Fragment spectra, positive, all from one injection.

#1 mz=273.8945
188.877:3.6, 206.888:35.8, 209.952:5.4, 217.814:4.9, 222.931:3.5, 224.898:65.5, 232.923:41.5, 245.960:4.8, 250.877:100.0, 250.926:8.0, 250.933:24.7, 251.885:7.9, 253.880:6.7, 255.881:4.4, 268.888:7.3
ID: Likely inorganic or metal-containing ion. Estimated probability 0.80. Eluted at 34.6 min.

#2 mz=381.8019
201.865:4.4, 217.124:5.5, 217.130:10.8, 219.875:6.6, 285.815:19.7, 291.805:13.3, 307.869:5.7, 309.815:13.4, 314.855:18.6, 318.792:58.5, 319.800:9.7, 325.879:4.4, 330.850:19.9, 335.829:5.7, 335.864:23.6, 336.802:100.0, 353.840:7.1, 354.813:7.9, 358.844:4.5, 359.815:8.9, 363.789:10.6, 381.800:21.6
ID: Likely inorganic or metal-containing ion. Estimated probability 0.80. Eluted at 34.8 min.

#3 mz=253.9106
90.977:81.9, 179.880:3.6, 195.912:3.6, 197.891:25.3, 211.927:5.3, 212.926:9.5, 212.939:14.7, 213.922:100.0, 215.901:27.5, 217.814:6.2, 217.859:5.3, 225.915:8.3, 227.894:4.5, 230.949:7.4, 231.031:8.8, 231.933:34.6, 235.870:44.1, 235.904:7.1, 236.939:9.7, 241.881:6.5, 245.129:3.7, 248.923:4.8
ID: Likely inorganic or metal-containing ion. Estimated probability 0.80. Eluted at 34.9 min.

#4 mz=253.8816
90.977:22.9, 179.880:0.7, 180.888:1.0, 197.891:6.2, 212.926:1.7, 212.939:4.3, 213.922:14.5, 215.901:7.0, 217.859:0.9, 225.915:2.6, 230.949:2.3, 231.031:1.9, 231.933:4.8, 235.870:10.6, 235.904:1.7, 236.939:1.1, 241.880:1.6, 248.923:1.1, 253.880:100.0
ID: Likely inorganic or metal-containing ion. Estimated probability 0.80. Eluted at 34.9 min.

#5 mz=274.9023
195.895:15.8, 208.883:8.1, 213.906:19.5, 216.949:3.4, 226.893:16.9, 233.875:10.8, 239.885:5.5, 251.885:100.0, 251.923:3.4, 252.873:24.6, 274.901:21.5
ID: Likely inorganic or metal-containing ion. Estimated probability 0.80. Eluted at 34.6 min.

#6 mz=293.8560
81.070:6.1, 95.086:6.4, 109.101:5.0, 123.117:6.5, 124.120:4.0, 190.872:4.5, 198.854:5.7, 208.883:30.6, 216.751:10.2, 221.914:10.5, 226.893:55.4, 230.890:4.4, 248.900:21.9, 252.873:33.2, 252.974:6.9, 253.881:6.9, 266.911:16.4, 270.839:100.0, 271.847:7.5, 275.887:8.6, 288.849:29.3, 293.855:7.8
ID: Likely inorganic or metal-containing ion. Estimated probability 0.80. Eluted at 34.9 min.

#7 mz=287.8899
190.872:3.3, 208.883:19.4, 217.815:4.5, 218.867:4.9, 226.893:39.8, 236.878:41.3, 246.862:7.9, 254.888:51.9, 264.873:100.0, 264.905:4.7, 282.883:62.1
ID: Likely inorganic or metal-containing ion. Estimated probability 0.80. Eluted at 34.6 min.

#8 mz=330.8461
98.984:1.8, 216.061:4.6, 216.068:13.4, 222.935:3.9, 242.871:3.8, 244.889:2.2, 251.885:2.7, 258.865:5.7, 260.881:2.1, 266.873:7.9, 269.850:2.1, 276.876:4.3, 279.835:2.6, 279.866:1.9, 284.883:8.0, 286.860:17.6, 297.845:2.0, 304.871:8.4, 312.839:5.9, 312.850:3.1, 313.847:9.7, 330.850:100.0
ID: Likely inorganic or metal-containing ion. Estimated probability 0.80. Eluted at 34.9 min.

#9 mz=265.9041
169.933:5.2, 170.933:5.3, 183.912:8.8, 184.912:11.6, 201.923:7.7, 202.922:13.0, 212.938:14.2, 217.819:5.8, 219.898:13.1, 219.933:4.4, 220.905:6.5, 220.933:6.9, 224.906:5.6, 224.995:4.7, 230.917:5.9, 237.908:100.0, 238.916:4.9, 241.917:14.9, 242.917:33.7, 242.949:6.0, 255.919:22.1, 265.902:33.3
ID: Likely inorganic or metal-containing ion. Estimated probability 0.65. Eluted at 34.9 min.

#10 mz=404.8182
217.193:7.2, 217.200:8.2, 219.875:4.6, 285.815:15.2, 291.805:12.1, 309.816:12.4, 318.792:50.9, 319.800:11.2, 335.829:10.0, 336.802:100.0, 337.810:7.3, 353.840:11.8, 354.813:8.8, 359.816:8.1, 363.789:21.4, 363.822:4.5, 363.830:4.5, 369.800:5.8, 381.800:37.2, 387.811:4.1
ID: Likely inorganic or metal-containing ion. Estimated probability 0.80. Eluted at 34.7 min.

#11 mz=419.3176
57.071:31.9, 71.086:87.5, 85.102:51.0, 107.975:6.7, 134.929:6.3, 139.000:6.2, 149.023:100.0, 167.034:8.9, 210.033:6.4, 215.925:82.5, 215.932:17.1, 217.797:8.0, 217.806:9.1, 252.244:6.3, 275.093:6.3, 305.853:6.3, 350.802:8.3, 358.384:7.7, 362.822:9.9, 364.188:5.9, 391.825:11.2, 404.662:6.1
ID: Tentative composition C26H43O4+. Class: Benzene and substituted derivatives. Estimated probability 0.68. Eluted at 34.8 min.
Peaks: 167.034 = C8H7O4+; 149.023 = C8H5O3+; 85.102 = C6H13+; 71.086 = C5H11+; 57.071 = C4H9+
Possible structures for C26H42O4 [M+H]+ (probability): Maxacalcitol, C=C1C(=CC=C2CCCC3(C)C2CCC3C(C)OCCC(C)(C)O)CC(O)CC1O: 26%; Diisononyl phthalate, CC(C)CCCCCCOC(=O)c1ccccc1C(=O)OCCCCCCC(C)C: 5%; bis(4,5-dimethylheptyl) benzene-1,2-dicarboxylate, CCC(C)C(C)CCCOC(=O)c1ccccc1C(=O)OCCCC(C)C(C)CC: 3%; other: 66%

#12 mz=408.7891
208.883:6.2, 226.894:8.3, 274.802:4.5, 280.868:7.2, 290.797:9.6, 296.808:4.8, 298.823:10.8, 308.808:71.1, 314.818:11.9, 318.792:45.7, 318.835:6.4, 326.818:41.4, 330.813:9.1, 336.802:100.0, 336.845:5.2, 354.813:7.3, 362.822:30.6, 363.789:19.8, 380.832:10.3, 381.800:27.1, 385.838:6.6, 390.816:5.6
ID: Likely inorganic or metal-containing ion. Estimated probability 0.80. Eluted at 34.7 min.

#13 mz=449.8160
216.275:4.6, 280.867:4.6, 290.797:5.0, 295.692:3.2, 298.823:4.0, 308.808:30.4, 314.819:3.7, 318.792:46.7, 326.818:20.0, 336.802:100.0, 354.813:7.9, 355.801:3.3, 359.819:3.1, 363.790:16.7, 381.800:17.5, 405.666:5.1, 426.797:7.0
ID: Likely inorganic or metal-containing ion. Estimated probability 0.80. Eluted at 34.7 min.

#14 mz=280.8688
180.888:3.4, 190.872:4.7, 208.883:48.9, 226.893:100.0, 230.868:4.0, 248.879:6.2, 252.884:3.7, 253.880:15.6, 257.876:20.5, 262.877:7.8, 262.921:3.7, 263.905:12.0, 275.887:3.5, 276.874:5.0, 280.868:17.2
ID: Likely inorganic or metal-containing ion. Estimated probability 0.80. Eluted at 34.7 min.

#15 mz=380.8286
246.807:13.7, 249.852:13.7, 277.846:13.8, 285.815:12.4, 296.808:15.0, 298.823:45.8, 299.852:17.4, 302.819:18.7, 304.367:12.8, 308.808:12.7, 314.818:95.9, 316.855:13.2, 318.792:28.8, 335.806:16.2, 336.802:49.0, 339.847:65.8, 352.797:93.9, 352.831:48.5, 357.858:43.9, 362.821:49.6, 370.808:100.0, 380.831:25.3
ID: Likely inorganic or metal-containing ion. Estimated probability 0.80. Eluted at 34.7 min.

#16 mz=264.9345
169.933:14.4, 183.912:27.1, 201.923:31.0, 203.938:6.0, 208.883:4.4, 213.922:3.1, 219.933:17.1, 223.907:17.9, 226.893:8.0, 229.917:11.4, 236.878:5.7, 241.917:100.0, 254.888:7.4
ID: Likely inorganic or metal-containing ion. Estimated probability 0.80. Eluted at 34.7 min.

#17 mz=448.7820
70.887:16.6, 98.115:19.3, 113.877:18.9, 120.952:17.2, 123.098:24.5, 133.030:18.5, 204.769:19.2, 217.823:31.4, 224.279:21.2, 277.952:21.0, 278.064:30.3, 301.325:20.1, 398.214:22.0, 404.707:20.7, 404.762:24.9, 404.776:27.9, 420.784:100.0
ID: Likely inorganic or metal-containing ion. Estimated probability 0.65. Eluted at 35.0 min.

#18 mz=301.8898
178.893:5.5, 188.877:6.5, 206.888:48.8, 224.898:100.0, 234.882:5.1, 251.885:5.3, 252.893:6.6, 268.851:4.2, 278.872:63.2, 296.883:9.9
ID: Likely inorganic or metal-containing ion. Estimated probability 0.80. Eluted at 34.9 min.

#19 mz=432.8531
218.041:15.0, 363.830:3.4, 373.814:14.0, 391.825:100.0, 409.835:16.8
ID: Likely inorganic or metal-containing ion. Estimated probability 0.80. Eluted at 34.7 min.

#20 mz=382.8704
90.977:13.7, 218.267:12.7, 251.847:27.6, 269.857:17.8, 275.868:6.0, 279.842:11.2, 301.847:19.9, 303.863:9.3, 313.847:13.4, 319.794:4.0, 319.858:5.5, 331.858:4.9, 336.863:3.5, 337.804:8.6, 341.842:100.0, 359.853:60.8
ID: Likely inorganic or metal-containing ion. Estimated probability 0.80. Eluted at 34.9 min.

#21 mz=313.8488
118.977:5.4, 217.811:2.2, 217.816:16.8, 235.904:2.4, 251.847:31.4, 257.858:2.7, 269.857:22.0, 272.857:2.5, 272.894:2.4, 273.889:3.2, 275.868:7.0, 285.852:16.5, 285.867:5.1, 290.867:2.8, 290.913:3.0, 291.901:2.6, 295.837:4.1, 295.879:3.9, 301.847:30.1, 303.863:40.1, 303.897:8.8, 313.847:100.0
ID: Likely inorganic or metal-containing ion. Estimated probability 0.80. Eluted at 34.8 min.

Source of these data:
Organism or sample type: Euploea core
Instrument: Q Exactive
Study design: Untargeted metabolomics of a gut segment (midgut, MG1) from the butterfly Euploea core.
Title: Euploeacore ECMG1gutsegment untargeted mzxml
